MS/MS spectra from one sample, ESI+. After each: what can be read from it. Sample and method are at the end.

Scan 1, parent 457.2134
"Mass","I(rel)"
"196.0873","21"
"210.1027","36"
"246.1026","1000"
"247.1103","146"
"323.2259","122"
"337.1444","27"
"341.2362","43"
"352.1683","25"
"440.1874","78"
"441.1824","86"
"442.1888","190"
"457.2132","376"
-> Assigned ions: 441.1824 C28H21N6+, 440.1874 C29H22N5+, 246.1026 C16H12N3+. [M+H]+ of C29H24N6; best candidate, uncertain: Sudan Black B, CC1(C)Nc2cccc3c(N=Nc4ccc(N=Nc5ccccc5)c5ccccc45)ccc(c23)N1. Estimated probability 0.67. RT = 30.1 min.
Structure candidates for C29H24N6 [M+H]+, most likely first: Sudan Black B, CC1(C)Nc2cccc3c(N=Nc4ccc(N=Nc5ccccc5)c5ccccc45)ccc(c23)N1, p=67%; CC1(C)Nc2cccc3ccc(N=Nc4ccc(N=Nc5ccccc5)c5ccccc45)c(c23)N1, p=8%; other, p=25%

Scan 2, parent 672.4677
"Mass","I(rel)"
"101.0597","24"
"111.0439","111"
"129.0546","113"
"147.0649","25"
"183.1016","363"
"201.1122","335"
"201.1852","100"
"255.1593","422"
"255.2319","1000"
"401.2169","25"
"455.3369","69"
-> Assigned ions: 255.2319 C16H31O2+, 255.1593 C14H23O4+, 183.1016 C10H15O3+. Best ion formula, uncertain: C36H66NO10+. Estimated probability 0.58. RT = 30.2 min

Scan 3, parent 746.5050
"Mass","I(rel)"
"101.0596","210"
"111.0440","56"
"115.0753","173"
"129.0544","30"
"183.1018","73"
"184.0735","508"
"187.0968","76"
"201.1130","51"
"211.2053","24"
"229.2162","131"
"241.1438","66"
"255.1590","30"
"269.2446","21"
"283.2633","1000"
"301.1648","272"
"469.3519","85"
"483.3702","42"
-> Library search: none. Formula: undetermined. Low-mass fragments fit 115.0753 C6H11O2+, 111.0440 C6H7O2+, 101.0596 C5H9O2+. RT = 30.3 min

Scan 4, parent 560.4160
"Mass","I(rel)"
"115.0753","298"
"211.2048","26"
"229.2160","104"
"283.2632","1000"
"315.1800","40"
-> Fragments: 283.2632 C18H35O2+, 115.0753 C6H11O2+. Likely formula C30H54O8 ([M+NH4]+, ion C30H58NO8+). Estimated probability 0.78. RT = 30.5 min

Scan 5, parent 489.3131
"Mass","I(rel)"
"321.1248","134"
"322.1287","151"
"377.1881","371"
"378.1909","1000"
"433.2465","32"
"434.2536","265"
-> The ion is C29H46O4P+. A better scan would help confirm this. Much of the strong signal is not assigned to this ion. RT = 30.8 min

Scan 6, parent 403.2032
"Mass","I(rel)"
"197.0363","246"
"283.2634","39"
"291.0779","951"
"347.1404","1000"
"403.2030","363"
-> Fragments: 347.1404 C19H24O4P+, 291.0779 C15H16O4P+, 197.0363 C9H10O3P+. Best ion formula, uncertain: C23H32O4P+. Estimated probability 0.60. RT = 31.0 min.
Structure candidates for C23H31O4P [M+H]+, most likely first: Cc1cc2c(c(C(C)(C)C)c1)OP(=O)(O)Oc1c(cc(C)cc1C(C)(C)C)C2, p=16%; other, p=84%

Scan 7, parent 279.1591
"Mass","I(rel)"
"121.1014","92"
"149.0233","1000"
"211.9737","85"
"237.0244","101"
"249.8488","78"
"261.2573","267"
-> Fragments: 149.0233 C8H5O3+, 121.1014 C9H13+. Tentatively Dibutyl phthalate, CCCCOC(=O)c1ccccc1C(=O)OCCCC or a related isomer (C16H22O4, [M+H]+). Estimated probability 0.52. RT = 31.0 min.
Structure candidates for C16H22O4 [M+H]+, most likely first: Dibutyl phthalate, CCCCOC(=O)c1ccccc1C(=O)OCCCC, p=52%; Diisobutyl phthalate, CC(C)COC(=O)c1ccccc1C(=O)OCC(C)C, p=6%; Octyl hydrogen phthalate, CCCCCCCCOC(=O)c1ccccc1C(=O)O, p=5%; other, p=37%

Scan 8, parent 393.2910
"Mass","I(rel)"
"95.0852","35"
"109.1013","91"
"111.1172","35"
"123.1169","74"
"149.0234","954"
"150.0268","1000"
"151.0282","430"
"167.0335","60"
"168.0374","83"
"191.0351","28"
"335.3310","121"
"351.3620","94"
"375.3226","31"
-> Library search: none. Formula: undetermined. Low-mass fragments fit 123.1169 C9H15+, 109.1013 C8H13+. RT = 31.6 min

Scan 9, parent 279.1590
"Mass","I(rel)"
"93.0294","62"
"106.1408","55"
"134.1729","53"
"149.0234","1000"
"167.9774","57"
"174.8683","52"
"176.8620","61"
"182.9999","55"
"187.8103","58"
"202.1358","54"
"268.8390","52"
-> Likely formula C16H22O4 ([M+H]+, ion C16H23O4+). Estimated probability 0.78. RT = 31.9 min.
Structure candidates for C16H22O4 [M+H]+, most likely first: Diisobutyl phthalate, CC(C)COC(=O)c1ccccc1C(=O)OCC(C)C, p=30%; Dibutyl phthalate, CCCCOC(=O)c1ccccc1C(=O)OCCCC, p=11%; Octyl hydrogen phthalate, CCCCCCCCOC(=O)c1ccccc1C(=O)O, p=10%; MEHP, CCCCC(CC)COC(=O)c1ccccc1C(=O)O, p=6%; 2-Methyl butyl propyl phthalate, CCCOC(=O)c1ccccc1C(=O)OCC(C)CC, p=6%; other, p=37%

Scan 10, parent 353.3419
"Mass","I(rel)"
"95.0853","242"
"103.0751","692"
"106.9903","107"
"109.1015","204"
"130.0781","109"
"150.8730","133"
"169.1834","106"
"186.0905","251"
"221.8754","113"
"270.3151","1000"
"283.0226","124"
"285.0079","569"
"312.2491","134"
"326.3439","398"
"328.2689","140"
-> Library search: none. Formula: undetermined. Low-mass fragments fit 109.1015 C8H13+, 103.0751 C5H11O2+, 95.0853 C7H11+. RT = 32.1 min

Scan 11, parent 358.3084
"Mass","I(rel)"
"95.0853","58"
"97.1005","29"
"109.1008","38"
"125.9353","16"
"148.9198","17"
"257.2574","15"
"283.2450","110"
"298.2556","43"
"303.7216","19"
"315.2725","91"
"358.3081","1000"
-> The ion is C22H41NNaO+. Another ion of the same compound would help confirm this. RT = 32.4 min

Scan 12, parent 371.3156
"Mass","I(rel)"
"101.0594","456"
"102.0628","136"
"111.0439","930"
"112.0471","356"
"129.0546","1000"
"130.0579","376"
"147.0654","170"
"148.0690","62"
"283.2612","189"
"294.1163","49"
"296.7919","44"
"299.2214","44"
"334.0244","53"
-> Assigned ions: 129.0546 C6H9O3+, 111.0439 C6H7O2+, 101.0594 C5H9O2+. Likely Di(2-ethylhexyl) adipate, CCCCC(CC)COC(=O)CCCCC(=O)OCC(CC)CCCC or a close isomer (C22H42O4, [M+H]+). Estimated probability 0.85. RT = 32.6 min.
Structure candidates for C22H42O4 [M+H]+, most likely first: Di(2-ethylhexyl) adipate, CCCCC(CC)COC(=O)CCCCC(=O)OCC(CC)CCCC, p=42%; other, p=58%

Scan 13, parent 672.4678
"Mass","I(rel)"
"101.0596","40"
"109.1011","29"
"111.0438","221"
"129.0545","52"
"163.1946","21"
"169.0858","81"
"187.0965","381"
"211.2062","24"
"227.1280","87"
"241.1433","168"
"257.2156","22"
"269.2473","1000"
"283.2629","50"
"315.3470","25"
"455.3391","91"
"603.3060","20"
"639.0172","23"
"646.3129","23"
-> Fragment formulas: 269.2473 C17H33O2+, 187.0965 C9H15O4+, 111.0438 C6H7O2+. Best ion formula, uncertain: C36H66NO10+. Estimated probability 0.61. RT = 32.7 min

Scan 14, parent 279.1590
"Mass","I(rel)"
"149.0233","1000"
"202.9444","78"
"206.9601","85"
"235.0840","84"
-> Likely formula C16H22O4 ([M+H]+, ion C16H23O4+). Estimated probability 0.78. RT = 33.0 min.
Structure candidates for C16H22O4 [M+H]+, most likely first: Dibutyl phthalate, CCCCOC(=O)c1ccccc1C(=O)OCCCC, p=30%; Diisobutyl phthalate, CC(C)COC(=O)c1ccccc1C(=O)OCC(C)C, p=8%; Octyl hydrogen phthalate, CCCCCCCCOC(=O)c1ccccc1C(=O)O, p=7%; other, p=55%

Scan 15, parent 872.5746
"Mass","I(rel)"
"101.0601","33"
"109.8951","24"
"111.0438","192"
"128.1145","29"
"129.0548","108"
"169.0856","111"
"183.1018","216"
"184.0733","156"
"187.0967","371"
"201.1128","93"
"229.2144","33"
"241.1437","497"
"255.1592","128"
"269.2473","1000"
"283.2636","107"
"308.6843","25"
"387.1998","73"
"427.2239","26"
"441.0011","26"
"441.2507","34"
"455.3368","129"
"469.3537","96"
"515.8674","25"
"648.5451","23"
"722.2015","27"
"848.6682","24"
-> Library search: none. Formula: undetermined. Low-mass fragments fit 129.0548 C6H9O3+, 111.0438 C6H7O2+. RT = 33.4 min

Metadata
Sample origin: Homo sapiens
Mass spectrometer: LTQ Orbitrap Velos
Preparation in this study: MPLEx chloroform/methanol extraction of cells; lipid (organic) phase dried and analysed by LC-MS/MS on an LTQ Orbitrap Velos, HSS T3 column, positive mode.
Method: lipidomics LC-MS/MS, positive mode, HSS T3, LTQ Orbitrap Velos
Time: 12 h
Treatment: icMERS-CoV infection
Material: primary lung fibroblasts
Study: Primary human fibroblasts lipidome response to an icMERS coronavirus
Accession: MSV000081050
